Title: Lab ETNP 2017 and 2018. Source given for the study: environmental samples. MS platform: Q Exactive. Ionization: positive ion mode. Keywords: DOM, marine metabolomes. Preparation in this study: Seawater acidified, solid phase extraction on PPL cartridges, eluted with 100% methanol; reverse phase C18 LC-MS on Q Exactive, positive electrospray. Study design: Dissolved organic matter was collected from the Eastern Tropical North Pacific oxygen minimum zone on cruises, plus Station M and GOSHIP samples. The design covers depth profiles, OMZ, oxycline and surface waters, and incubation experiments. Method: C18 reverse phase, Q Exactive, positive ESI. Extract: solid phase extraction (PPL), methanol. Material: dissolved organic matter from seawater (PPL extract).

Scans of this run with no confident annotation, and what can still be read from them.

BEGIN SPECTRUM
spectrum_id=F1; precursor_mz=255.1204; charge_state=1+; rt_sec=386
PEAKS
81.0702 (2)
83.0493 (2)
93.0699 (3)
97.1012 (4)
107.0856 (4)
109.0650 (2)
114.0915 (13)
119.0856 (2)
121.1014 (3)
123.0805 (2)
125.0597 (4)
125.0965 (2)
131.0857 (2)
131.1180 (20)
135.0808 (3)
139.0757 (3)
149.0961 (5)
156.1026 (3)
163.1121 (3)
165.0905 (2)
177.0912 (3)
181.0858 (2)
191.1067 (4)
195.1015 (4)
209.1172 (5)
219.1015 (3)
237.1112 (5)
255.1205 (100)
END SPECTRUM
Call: Best ion formula, uncertain: C11H20NaO5+. The call may need more than this one scan.

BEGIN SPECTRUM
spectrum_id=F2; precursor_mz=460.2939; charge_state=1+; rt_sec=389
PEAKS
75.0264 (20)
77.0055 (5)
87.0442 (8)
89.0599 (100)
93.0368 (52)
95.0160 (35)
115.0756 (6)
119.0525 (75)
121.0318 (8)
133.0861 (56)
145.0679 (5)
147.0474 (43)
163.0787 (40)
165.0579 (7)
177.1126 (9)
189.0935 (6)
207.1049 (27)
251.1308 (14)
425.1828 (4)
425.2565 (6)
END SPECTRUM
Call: By mass alone: 133.0861 C6H13O3+, 115.0756 C6H11O2+, 89.0599 C4H9O2+, 87.0442 C4H7O2+. Commonly read as 133.0861 (polyethylene glycol unit), 89.0599 (polyethylene glycol unit), though other structures fit. No confident formula. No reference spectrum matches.

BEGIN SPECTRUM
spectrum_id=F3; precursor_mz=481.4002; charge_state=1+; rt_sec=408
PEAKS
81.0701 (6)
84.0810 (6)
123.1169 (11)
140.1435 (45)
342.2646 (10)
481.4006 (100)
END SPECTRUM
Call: [M+H]+ of C28H52N2O4, probably Bis(2,2,6,6-tetramethyl-4-piperidyl)sebacate, CC1(C)CC(OC(=O)CCCCCCCCC(=O)OC2CC(C)(C)NC(C)(C)C2)CC(C)(C)N1.
Peaks: 81.0701 = C6H9+ | 84.0810 = C5H10N+ tetrahydropyridinium (piperidine type) | 123.1169 = C9H15+ | 140.1435 = C9H18N+ | 342.2646 = C19H36NO4+ | 481.4006 = precursor
Ranked candidates for C28H52N2O4 [M+H]+: Bis(2,2,6,6-tetramethyl-4-piperidyl)sebacate, CC1(C)CC(OC(=O)CCCCCCCCC(=O)OC2CC(C)(C)NC(C)(C)C2)CC(C)(C)N1, p=0.78 | something else, p=0.22

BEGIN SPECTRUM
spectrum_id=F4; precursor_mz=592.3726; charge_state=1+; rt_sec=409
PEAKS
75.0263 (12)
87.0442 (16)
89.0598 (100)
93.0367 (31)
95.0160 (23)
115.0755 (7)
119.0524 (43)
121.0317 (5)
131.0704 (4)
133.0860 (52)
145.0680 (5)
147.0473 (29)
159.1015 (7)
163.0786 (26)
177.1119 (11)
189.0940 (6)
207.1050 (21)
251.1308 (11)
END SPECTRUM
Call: By mass alone: 159.1015 C8H15O3+, 133.0860 C6H13O3+, 115.0755 C6H11O2+, 89.0598 C4H9O2+, 87.0442 C4H7O2+. Commonly read as 133.0860 (polyethylene glycol unit), 89.0598 (polyethylene glycol unit), though other structures fit. No confident formula. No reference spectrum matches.

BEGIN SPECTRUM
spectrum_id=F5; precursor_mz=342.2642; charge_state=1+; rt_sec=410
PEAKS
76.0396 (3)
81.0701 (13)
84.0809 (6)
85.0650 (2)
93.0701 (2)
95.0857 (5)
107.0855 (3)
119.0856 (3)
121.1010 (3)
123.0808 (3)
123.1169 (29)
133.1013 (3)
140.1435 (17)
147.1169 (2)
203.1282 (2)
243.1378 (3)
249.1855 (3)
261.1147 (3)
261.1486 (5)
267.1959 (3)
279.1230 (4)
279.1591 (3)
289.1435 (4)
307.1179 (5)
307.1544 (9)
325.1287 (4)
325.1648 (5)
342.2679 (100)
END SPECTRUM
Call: By mass alone: 140.1435 C9H18N+, 133.1013 C10H13+, 123.1169 C9H15+, 123.0808 C8H11O+, 121.1010 C9H13+, 119.0856 C9H11+, 107.0855 C8H11+, 95.0857 C7H11+, 93.0701 C7H9+, 85.0650 C5H9O+, 84.0809 C5H10N+, 81.0701 C6H9+, 76.0396 C2H6NO2+. Commonly read as 84.0809 (lysine or pipecolate immonium), though other structures fit. Formula candidates: C19H36NO4+, score 0.45. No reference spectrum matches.

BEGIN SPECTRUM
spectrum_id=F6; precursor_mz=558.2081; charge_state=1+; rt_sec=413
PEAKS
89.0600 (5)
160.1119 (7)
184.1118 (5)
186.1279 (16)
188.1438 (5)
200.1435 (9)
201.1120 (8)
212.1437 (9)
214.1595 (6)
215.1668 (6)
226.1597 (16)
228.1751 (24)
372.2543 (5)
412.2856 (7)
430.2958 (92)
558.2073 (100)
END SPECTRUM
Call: By mass alone: 160.1119 C11H14N+, 89.0600 C4H9O2+. No confident formula. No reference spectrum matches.

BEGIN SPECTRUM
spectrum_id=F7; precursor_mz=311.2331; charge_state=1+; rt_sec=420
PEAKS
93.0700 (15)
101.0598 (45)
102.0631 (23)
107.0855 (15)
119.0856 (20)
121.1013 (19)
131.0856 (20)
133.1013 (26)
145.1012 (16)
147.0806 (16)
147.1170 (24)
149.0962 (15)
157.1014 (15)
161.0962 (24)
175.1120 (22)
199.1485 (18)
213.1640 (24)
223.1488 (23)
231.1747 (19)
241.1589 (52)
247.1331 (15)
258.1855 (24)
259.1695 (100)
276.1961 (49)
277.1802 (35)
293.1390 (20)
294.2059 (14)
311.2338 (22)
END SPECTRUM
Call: Best ion formula, uncertain: C17H31N2O3+. This ion alone may not settle the call.
Peaks: 93.0700 = C7H9+ | 101.0598 = C5H9O2+ | 107.0855 = C8H11+ | 119.0856 = C9H11+ | 121.1013 = C9H13+ | 131.0856 = C10H11+ | 133.1013 = C10H13+ | 145.1012 = C11H13+ | 147.0806 = C10H11O+ | 147.1170 = C11H15+ | 149.0962 = C10H13O+ | 157.1014 = C12H13+ | 161.0962 = C11H13O+ | 199.1485 = C15H19+ | 213.1640 = C16H21+ | 231.1747 = C16H23O+ | 258.1855 = C17H24NO+ | 276.1961 = C17H26NO2+ | 294.2059 = C17H28NO3+ | 311.2338 = precursor

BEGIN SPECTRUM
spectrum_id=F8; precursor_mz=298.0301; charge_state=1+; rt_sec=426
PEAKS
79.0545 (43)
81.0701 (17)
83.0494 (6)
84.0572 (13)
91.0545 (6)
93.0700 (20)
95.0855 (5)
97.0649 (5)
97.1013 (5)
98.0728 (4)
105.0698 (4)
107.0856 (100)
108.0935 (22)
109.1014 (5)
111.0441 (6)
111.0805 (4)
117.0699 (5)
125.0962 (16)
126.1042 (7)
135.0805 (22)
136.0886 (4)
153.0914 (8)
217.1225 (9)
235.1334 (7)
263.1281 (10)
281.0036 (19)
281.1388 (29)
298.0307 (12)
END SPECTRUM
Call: Neutral losses: NH3 to 281.0036. Formula candidates: C13H13ClNO3S+, score 0.53. If C13H13ClNO3S+: fragments: 281.0036 C13H10ClO3S+, 135.0805 C9H11O+, 117.0699 C9H9+, 111.0805 C7H11O+, 111.0441 C6H7O2+, 107.0856 C8H11+, 105.0698 C8H9+, 97.0649 C6H9O+, 95.0855 C7H11+, 93.0700 C7H9+, 91.0545 C7H7+, 83.0494 C5H7O+, 81.0701 C6H9+, 79.0545 C6H7+. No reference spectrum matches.
